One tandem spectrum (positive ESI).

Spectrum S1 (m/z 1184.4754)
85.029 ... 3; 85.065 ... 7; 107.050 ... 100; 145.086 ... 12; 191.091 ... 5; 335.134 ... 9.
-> Small ions: 145.086 C7H13O3+, 107.050 C7H7O+, 85.065 C5H9O+. No formula scored well. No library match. CE 27.5.

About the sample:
Source given for the study: Bletilla striata
MS platform: Q Exactive
Data set: Reference metabolome of Bletilla striata, several tissues, redundant spectra removed
